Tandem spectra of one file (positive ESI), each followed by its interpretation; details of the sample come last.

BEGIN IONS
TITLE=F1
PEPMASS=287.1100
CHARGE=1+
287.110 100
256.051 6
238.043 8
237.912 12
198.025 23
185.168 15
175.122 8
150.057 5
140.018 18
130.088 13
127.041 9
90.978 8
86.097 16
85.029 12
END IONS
Small ions: 86.097 C5H12N+, 85.029 C4H5O2+. No formula scored well. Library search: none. Retention 35 s.

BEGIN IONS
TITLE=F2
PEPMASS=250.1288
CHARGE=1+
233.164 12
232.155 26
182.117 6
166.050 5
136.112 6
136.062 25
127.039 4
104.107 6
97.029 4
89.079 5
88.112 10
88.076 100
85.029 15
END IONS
Losses from the precursor: C6H10O5 to 88.076. Small ions: 104.107 C5H14NO+, 88.112 C5H14N+, 88.076 C4H10NO+, 85.029 C4H5O2+. Formula candidates: C10H20NO6+ 0.32. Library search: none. Retention 36 s.

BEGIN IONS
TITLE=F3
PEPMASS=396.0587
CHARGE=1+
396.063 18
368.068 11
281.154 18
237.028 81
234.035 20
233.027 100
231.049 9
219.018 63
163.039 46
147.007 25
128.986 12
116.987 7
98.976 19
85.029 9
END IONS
Small ions: 85.029 C4H5O2+. Formula candidates: C11H21NNaO9P2+ 0.27. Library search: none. Retention 37 s.

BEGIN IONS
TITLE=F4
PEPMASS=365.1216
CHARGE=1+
365.121 100 C16H22NaO8+ (precursor)
281.153 3
245.000 2
219.021 1
215.027 5
210.046 1
204.058 1
204.030 4
203.053 22 C6H12NaO6+
192.036 4
185.042 9 C6H10NaO5+
168.068 2
158.084 5
112.077 1
END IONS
Best ion formula, uncertain: C16H22NaO8+. A better scan would help confirm this. Retention 38 s.

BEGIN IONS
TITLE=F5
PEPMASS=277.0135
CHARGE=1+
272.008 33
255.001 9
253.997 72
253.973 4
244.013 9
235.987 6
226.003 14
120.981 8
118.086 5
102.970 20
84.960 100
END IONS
Likely calcium adduct ion: CaC10H9N2O5+. Retention 48 s.

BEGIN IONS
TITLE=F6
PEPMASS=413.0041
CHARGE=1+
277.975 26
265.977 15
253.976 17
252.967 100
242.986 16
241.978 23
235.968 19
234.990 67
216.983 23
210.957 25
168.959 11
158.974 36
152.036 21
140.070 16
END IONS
Reads as inorganic or metal-containing ion. Retention 49 s.

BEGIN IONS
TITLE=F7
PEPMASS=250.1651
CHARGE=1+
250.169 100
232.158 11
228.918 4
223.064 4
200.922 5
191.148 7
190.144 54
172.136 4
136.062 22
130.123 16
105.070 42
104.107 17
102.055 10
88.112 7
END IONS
Losses from the precursor: C2H4O2 to 190.144, C6H10O4 to 104.107, C6H10O5 to 88.112. Small ions: 130.123 C7H16NO+, 104.107 C5H14NO+, 102.055 C4H8NO2+, 88.112 C5H14N+. No formula scored well. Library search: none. Retention 55 s.

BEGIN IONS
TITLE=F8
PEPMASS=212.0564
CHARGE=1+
194.045 57 C9H8NO4+ loss of H2O
179.023 8
167.055 7
166.050 100 C8H8NO3+ loss of CH2O2
164.034 24 C8H6NO3+ loss of CH4O2
138.055 83 C7H8NO2+ loss of C2H2O3
122.025 12 C6H4NO2+ loss of C3H6O3
116.987 14
110.060 48 C6H8NO+
98.976 14
97.029 13 C5H5O2+
88.076 39
85.029 6 C4H5O2+
84.961 17
END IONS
[M+H]+ of C9H9NO5, probably DIMBOA, COc1ccc2c(c1)OC(O)C(=O)N2O. Class: Benzoxazines. Retention 59 s.
Possible structures for C9H9NO5 [M+H]+ (probability): DIMBOA, COc1ccc2c(c1)OC(O)C(=O)N2O, p=0.75 | other, p=0.25

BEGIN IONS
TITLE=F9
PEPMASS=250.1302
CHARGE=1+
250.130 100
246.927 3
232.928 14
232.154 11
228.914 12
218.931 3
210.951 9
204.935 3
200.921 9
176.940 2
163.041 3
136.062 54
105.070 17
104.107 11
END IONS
Small ions: 105.070 C8H9+, 104.107 C5H14NO+. No formula scored well. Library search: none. Retention 62 s.

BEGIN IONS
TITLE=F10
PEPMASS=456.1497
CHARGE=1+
456.152 24 C18H27NNaO11+ (precursor)
429.078 7
411.068 5
393.058 5
295.098 16
294.094 100 C12H17NNaO6+
294.063 5
237.011 6
171.067 7
163.039 39 C9H7O3+
157.052 5
END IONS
C18H27NNaO11+; most likely C18H27NO11 as [M+Na]+. No structure assigned. Another ion of the same compound would help confirm this. Retention 65 s.

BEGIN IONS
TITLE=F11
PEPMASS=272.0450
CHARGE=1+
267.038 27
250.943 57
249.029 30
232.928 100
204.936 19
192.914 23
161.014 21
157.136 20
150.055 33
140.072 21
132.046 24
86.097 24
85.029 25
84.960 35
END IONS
Small ions: 86.097 C5H12N+. No formula scored well. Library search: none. Retention 65 s.

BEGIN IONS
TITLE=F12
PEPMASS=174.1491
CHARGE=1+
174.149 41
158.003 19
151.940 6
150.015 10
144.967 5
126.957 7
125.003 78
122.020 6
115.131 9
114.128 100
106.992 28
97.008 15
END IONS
C9H20NO2+; most likely C9H19NO2 as [M+H]+. No structure assigned. Retention 79 s.

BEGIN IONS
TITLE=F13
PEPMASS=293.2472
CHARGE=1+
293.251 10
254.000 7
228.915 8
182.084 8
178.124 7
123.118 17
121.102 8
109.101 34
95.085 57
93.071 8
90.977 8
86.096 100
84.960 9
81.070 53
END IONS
Small ions: 109.101 C8H13+, 95.085 C7H11+, 93.071 C7H9+, 86.096 C5H12N+, 81.070 C6H9+. No formula scored well. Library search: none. Retention 81 s.

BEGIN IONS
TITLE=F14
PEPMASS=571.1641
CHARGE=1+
571.161 41 C23H32NaO15+ (precursor)
410.122 26 C19H22O10+•
409.110 100 C17H22NaO10+
247.059 6 C13H11O5+
232.931 4
185.045 22 C8H9O5+
END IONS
[M+Na]+ of C23H32O15; probably Sibiricose A6, COc1cc(C=CC(=O)OC2C(O)C(CO)OC2(CO)OC2OC(CO)C(O)C(O)C2O)cc(OC)c1O or a near isomer. Retention 82 s.

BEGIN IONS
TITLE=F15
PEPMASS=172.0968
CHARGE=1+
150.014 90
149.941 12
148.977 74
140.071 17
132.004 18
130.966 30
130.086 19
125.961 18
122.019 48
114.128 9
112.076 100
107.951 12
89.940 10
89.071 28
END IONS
C8H14NO3+; most likely C8H13NO3 as [M+H]+. No structure assigned. Some main peaks are unassigned, so the spectrum may be mixed. Retention 83 s.

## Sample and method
Organism: Zea mays with Bacillus subtilis
Acquired on: Q-Exactive
Preparation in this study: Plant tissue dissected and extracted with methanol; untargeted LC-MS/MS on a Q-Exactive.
Material: corn plant tissue
Treatment: Bacillus subtilis inoculation
Extract: methanol
Study: Corn-Bacillus Interaction V
Keywords: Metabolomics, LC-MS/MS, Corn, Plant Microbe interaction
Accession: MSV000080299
